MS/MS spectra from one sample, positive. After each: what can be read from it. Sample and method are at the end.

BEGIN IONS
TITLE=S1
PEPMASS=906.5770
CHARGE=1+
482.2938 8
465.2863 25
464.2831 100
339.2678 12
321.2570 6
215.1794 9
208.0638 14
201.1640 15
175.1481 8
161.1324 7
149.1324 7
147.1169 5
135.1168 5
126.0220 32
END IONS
Low-mass fragments fit 161.1324 C12H17+, 149.1324 C11H17+, 147.1169 C11H15+. Eluted at 4.1 min.

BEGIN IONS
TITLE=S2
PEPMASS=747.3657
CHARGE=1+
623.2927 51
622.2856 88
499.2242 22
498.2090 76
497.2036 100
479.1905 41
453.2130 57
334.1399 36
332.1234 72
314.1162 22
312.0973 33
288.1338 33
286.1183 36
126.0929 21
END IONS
Unassigned. Eluted at 3.9 min.

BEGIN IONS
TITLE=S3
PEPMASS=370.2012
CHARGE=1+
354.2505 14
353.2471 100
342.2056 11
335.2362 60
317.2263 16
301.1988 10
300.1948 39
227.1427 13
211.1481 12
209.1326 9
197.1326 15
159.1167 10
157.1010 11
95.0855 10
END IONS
Losses from the precursor: CO to 342.2056. Low-mass fragments fit 159.1167 C12H15+, 157.1010 C12H13+, 95.0855 C7H11+. Eluted at 4.1 min.

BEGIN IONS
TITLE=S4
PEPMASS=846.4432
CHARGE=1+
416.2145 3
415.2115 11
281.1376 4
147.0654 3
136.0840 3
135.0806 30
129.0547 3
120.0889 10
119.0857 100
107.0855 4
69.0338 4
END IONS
Low-mass fragments fit 135.0806 C9H11O+, 119.0857 C9H11+. Eluted at 4.9 min.

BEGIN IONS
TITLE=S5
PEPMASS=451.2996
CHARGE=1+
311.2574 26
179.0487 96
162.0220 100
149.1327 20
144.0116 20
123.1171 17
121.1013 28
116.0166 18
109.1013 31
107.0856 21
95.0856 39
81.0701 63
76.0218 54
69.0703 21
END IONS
C25H43N2O3S+; most likely C25H42N2O3S as [M+H]+. No structure assigned. Confidence 0.77. Eluted at 5.1 min.
Peak formulas, by exact mass: m/z 69.0703 C5H9+; m/z 76.0218 C2H6NS+; m/z 81.0701 C6H9+; m/z 95.0856 C7H11+; m/z 107.0856 C8H11+; m/z 109.1013 C8H13+; m/z 116.0166 C4H6NOS+; m/z 121.1013 C9H13+; m/z 123.1171 C9H15+; m/z 144.0116 C5H6NO2S+; m/z 149.1327 C11H17+; m/z 162.0220 C5H8NO3S+; m/z 311.2574 C19H35O3+
Structure candidates for C25H42N2O3S [M+H]+, most likely first: S-[(2E,6E,10E)-geranylgeranyl]-cysteinylglycine, CC(C)=CCCC(C)=CCCC(C)=CCCC(C)=CCSCC(N)C(=O)NCC(=O)O, p=47%; none of these, p=53%

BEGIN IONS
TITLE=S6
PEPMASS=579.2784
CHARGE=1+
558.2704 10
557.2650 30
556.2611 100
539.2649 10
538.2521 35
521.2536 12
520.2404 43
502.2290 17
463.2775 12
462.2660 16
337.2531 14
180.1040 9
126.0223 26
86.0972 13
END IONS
Low-mass fragments fit 86.0972 C5H12N+. Eluted at 3.8 min.

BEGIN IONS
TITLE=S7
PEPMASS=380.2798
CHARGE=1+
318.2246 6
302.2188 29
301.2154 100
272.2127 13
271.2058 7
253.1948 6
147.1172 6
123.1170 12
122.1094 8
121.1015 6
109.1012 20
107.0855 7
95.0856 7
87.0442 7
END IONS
Best ion formula, uncertain: C22H38NO4+. Confidence 0.78. Eluted at 5.3 min.
Peak formulas, by exact mass: m/z 87.0442 C4H7O2+; m/z 95.0856 C7H11+; m/z 107.0855 C8H11+; m/z 109.1012 C8H13+; m/z 121.1015 C9H13+; m/z 123.1170 C9H15+; m/z 147.1172 C11H15+; m/z 253.1948 C19H25+; m/z 271.2058 C19H27O+; m/z 272.2127 C19H28O+•; m/z 301.2154 C20H29O2+

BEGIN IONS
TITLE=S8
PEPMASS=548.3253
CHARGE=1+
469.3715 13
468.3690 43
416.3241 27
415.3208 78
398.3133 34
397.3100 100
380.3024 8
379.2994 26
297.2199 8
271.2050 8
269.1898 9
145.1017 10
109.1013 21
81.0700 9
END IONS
Best ion formula, uncertain: C27H50NO8S+. Eluted at 3.8 min.

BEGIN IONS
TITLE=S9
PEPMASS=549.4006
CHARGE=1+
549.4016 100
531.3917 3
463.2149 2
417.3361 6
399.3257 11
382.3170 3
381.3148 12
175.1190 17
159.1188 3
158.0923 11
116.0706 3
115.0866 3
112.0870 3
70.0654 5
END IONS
Best ion formula, uncertain: C30H53N4O5+. Confidence 0.61. Eluted at 3.9 min.
Peak formulas, by exact mass: m/z 70.0654 C4H8N+; m/z 112.0870 C5H10N3+; m/z 115.0866 C5H11N2O+; m/z 116.0706 C5H10NO2+; m/z 158.0923 C6H12N3O2+; m/z 175.1190 C6H15N4O2+; m/z 381.3148 C27H41O+; m/z 399.3257 C27H43O2+; m/z 417.3361 C27H45O3+; m/z 531.3917 C30H51N4O4+; m/z 549.4016 C30H53N4O5+ (precursor)
Structure candidates for C30H52N4O5 [M+H]+, most likely first: Arg-DCA, CC(CCC(=O)NC(CCCNC(=N)N)C(=O)O)C1CCC2C3CCC4CC(O)CCC4(C)C3CC(O)C12C, p=16%; Arg-HDCA, CC(CCC(=O)NC(CCCNC(=N)N)C(=O)O)C1CCC2C3CC(O)C4CC(O)CCC4(C)C3CCC12C (in silico), p=7%; Arg-UDCA, CC(CCC(=O)NC(CCCNC(=N)N)C(=O)O)C1CCC2C3C(O)CC4CC(O)CCC4(C)C3CCC12C, p=6%; none of these, p=71%

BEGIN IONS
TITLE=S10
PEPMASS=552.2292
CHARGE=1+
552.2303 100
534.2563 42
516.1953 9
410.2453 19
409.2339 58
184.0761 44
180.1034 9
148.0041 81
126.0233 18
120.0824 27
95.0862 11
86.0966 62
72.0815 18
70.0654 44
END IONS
Low-mass fragments fit 95.0862 C7H11+, 86.0966 C5H12N+, 72.0815 C4H10N+, 70.0654 C4H8N+. Eluted at 3.5 min.

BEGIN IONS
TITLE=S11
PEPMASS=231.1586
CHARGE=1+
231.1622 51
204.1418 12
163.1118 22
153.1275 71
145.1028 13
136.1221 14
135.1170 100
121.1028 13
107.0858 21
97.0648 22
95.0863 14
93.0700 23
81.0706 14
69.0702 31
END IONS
Low-mass fragments fit 95.0863 C7H11+, 81.0706 C6H9+, 69.0702 C5H9+. Eluted at 4.5 min.

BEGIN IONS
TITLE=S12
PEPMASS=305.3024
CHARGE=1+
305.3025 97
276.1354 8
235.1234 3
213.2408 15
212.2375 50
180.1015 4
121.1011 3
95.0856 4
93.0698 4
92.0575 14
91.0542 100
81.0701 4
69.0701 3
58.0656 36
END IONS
[M]+ of C21H38N; probably Benzododecinium, CCCCCCCCCCCC[N+](C)(C)Cc1ccccc1 or a near isomer. The selected precursor is its M+1 isotope peak. Confidence 0.72. Eluted at 5.1 min.

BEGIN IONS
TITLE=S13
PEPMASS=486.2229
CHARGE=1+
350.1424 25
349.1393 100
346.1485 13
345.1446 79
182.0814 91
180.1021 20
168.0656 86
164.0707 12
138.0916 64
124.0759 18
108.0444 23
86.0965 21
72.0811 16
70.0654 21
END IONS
Low-mass fragments fit 138.0916 C8H12NO+, 124.0759 C7H10NO+, 86.0965 C5H12N+, 72.0811 C4H10N+, 70.0654 C4H8N+. Formula candidates: C25H32N3O7+ (score 0.16, explains 96%). Eluted at 3.1 min.

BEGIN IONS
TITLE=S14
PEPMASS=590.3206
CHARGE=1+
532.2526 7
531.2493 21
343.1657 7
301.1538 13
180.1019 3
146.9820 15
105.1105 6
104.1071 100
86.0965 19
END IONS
Tentatively the lipid LPC 22:6 (C30H50NO7P, [M+Na]+). Confidence 0.69. Eluted at 5.1 min.
Peak formulas, by exact mass: m/z 86.0965 C5H12N+; m/z 104.1071 C5H14NO+; m/z 146.9820 C2H5NaO4P+; m/z 301.1538 C13H27NaO4P+; m/z 531.2493 C27H41NaO7P+

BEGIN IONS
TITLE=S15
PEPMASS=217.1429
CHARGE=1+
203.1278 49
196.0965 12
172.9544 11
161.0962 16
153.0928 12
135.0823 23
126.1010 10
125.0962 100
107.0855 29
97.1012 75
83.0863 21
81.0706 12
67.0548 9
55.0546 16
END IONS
Tentatively Dimethyl azelate, COC(=O)CCCCCCCC(=O)OC (C11H20O4, [M+H]+). Confidence 0.69. Eluted at 4.6 min.
Peak formulas, by exact mass: m/z 55.0546 C4H7+; m/z 67.0548 C5H7+; m/z 81.0706 C6H9+; m/z 83.0863 C6H11+; m/z 97.1012 C7H13+; m/z 107.0855 C8H11+; m/z 125.0962 C8H13O+; m/z 203.1278 C10H19O4+
Structure candidates for C11H20O4 [M+H]+, most likely first: Dimethyl azelate, COC(=O)CCCCCCCC(=O)OC, p=69%; 10-Methoxy-10-oxodecanoic acid, COC(=O)CCCCCCCCC(=O)O, p=4%; none of these, p=27%

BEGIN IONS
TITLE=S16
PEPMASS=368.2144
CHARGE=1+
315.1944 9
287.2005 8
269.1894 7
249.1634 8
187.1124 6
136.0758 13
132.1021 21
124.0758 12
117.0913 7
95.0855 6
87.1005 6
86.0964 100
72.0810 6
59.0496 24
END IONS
Low-mass fragments fit 132.1021 C6H14NO2+, 117.0913 C6H13O2+, 95.0855 C7H11+, 86.0964 C5H12N+, 72.0810 C4H10N+, 59.0496 C3H7O+. Eluted at 3.3 min.

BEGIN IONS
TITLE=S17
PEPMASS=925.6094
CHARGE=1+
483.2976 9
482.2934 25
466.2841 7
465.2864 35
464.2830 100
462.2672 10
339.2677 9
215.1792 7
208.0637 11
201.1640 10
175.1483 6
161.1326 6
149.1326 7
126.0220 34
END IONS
Low-mass fragments fit 161.1326 C12H17+, 149.1326 C11H17+. Eluted at 4.0 min.

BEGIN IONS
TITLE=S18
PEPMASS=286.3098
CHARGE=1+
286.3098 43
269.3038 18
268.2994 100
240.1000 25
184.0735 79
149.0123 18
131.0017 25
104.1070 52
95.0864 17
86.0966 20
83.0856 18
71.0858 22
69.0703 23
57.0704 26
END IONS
Losses from the precursor: H2O to 268.2994. Low-mass fragments fit 104.1070 C5H14NO+, 86.0966 C5H12N+, 83.0856 C6H11+, 71.0858 C5H11+, 69.0703 C5H9+, 57.0704 C4H9+. Eluted at 5.2 min.

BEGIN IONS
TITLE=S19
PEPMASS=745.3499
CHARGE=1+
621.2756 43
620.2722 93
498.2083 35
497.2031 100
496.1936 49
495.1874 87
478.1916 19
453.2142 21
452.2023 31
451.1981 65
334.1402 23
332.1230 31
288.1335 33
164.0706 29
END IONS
No confident match or formula. Eluted at 3.8 min.

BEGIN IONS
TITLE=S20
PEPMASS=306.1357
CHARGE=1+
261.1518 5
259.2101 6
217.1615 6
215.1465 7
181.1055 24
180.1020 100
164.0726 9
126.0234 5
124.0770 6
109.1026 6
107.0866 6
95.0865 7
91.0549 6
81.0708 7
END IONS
Low-mass fragments fit 95.0865 C7H11+, 91.0549 C7H7+, 81.0708 C6H9+. Eluted at 3.4 min.

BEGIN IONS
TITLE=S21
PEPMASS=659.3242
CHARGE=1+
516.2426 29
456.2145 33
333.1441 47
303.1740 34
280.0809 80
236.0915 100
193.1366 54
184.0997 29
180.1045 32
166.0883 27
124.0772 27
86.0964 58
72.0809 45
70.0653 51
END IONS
Best ion formula, uncertain: C33H47N4O10+. Confidence 0.50. Eluted at 3.4 min.
Peak formulas, by exact mass: m/z 70.0653 C4H8N+; m/z 72.0809 C4H10N+; m/z 86.0964 C5H12N+; m/z 184.0997 C12H12N2+•; m/z 236.0915 C12H14NO4+; m/z 280.0809 C13H14NO6+; m/z 303.1740 C22H23O+; m/z 333.1441 C17H21N2O5+; m/z 516.2426 C22H36N4O10+•

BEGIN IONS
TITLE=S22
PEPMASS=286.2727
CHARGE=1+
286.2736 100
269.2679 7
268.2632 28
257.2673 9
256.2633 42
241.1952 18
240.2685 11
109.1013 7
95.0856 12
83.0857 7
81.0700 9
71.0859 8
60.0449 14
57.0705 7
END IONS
C17H36NO2+; most likely C17H35NO2 as [M+H]+. No structure assigned. Confidence 0.73. Eluted at 5.0 min.
Peak formulas, by exact mass: m/z 57.0705 C4H9+; m/z 60.0449 C2H6NO+; m/z 71.0859 C5H11+; m/z 81.0700 C6H9+; m/z 83.0857 C6H11+; m/z 95.0856 C7H11+; m/z 109.1013 C8H13+; m/z 240.2685 C16H34N+; m/z 256.2633 C16H34NO+; m/z 268.2632 C17H34NO+; m/z 286.2736 C17H36NO2+ (precursor)

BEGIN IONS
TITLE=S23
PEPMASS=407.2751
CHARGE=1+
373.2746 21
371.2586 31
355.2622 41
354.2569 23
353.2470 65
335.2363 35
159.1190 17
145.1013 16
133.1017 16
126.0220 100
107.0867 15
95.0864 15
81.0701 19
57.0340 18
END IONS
Low-mass fragments fit 145.1013 C11H13+, 133.1017 C10H13+, 95.0864 C7H11+, 81.0701 C6H9+, 57.0340 C3H5O+. Eluted at 4.6 min.

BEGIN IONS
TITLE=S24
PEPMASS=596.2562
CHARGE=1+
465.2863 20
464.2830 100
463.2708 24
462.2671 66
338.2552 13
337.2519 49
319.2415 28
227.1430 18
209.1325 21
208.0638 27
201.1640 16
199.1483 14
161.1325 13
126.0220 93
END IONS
Tentatively 3-Sulfocholyltaurine, CC(CCC(=O)NCCS(=O)(=O)O)C1CCC2C3C(O)CC4CC(OS(=O)(=O)O)CCC4(C)C3CC(O)C12C or a related isomer (C26H45NO10S2, [M+H]+). Likely class: Steroids and steroid derivatives. Confidence 0.52. Eluted at 4.2 min.
Peak formulas, by exact mass: m/z 126.0220 C2H8NO3S+; m/z 161.1325 C12H17+; m/z 199.1483 C15H19+; m/z 201.1640 C15H21+; m/z 208.0638 C7H14NO4S+; m/z 209.1325 C16H17+; m/z 227.1430 C16H19O+; m/z 319.2415 C24H31+; m/z 337.2519 C24H33O+; m/z 464.2830 C22H42NO9+
Structure candidates for C26H45NO10S2 [M+H]+, most likely first: 3-Sulfocholyltaurine, CC(CCC(=O)NCCS(=O)(=O)O)C1CCC2C3C(O)CC4CC(OS(=O)(=O)O)CCC4(C)C3CC(O)C12C, p=18%; CC(CCC(=O)NCCS(=O)(=O)O)C1CCC2C3C(OS(=O)(=O)O)CC4CC(O)CCC4(C)C3CC(O)C12C, p=9%; CC(CCC(=O)NCCS(=O)(=O)O)C1CCC2C3C(OS(=O)(=O)O)C(O)C4CC(O)CCC4(C)C3CCC12C, p=5%; none of these, p=68%

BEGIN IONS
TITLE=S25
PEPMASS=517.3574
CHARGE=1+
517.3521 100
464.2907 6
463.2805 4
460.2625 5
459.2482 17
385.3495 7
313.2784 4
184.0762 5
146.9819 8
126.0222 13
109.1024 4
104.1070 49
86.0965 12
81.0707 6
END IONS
Low-mass fragments fit 104.1070 C5H14NO+, 86.0965 C5H12N+, 81.0707 C6H9+. Eluted at 5.3 min.

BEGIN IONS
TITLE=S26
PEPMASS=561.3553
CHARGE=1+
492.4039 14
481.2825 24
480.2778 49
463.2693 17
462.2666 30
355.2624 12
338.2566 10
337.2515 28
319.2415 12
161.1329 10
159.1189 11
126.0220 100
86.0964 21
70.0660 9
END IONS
Best ion formula, uncertain: C28H53N2O7S+. Confidence 0.68. Eluted at 3.2 min.
Peak formulas, by exact mass: m/z 70.0660 C4H8N+; m/z 86.0964 C5H12N+; m/z 126.0220 C2H8NO3S+; m/z 161.1329 C12H17+; m/z 319.2415 C16H35N2O2S+; m/z 337.2515 C16H37N2O3S+; m/z 462.2666 C26H40NO4S+; m/z 480.2778 C26H42NO5S+
Structure candidates for C28H49NO7S [M+NH4]+, most likely first: CCC1C(O)C2C3CCC(C(C)CCC(=O)NCCS(=O)(=O)O)C3(C)CC(O)C2C2(C)CCC(O)CC12, p=10%; COC1(OC)CCC2(C)C(CC(O)C3C2CCC2(C)C(C(C)CCC(=O)NCCS(=O)(=O)O)CCC32)C1 (in silico), p=6%; none of these, p=84%

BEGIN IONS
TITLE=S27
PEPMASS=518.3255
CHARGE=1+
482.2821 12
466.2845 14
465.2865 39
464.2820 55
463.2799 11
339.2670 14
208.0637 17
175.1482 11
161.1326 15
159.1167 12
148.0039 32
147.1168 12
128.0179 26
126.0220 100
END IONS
Low-mass fragments fit 161.1326 C12H17+, 159.1167 C12H15+, 147.1168 C11H15+. Eluted at 3.5 min.

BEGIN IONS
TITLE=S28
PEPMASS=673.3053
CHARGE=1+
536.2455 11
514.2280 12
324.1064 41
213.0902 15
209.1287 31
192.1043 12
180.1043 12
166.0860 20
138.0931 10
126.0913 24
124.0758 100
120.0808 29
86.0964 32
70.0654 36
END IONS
Low-mass fragments fit 124.0758 C7H10NO+, 120.0808 C8H10N+, 86.0964 C5H12N+, 70.0654 C4H8N+. Eluted at 3.4 min.

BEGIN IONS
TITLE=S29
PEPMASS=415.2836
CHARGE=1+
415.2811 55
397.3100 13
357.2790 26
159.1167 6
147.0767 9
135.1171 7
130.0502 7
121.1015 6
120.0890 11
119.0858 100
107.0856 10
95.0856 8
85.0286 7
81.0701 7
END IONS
Tentatively Deoxycholic acid, CC(CCC(=O)O)C1CCC2C3CCC4CC(O)CCC4(C)C3CC(O)C12C (C24H40O4, [M+Na]+). Confidence 0.63. Eluted at 5.1 min.
Peak formulas, by exact mass: m/z 81.0701 C6H9+; m/z 85.0286 C4H5O2+; m/z 95.0856 C7H11+; m/z 107.0856 C8H11+; m/z 119.0858 C9H11+; m/z 121.1015 C9H13+; m/z 135.1171 C10H15+; m/z 159.1167 C12H15+; m/z 357.2790 C24H37O2+; m/z 415.2811 C24H40NaO4+ (precursor)
Structure candidates for C24H40O4 [M+Na]+, most likely first: Deoxycholic acid, CC(CCC(=O)O)C1CCC2C3CCC4CC(O)CCC4(C)C3CC(O)C12C, p=63%; none of these, p=37%

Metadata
Organism or sample type: Mus musculus
MS platform: Q-Exactive
Preparation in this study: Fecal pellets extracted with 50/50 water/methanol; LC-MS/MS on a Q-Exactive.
Genotype: LDLR knockout
Material: feces
Setting: In chamber
Cage: 2
Treatment: intermittent hypoxia (IHH)
Medium: high-fat diet
Extract: 50/50 water/methanol
Time: collection 3
Latitude and longitude as deposited: 32.84 N, 117.26 W
Dose: 8 weeks
Dataset: Mouse Fecal Metabolites
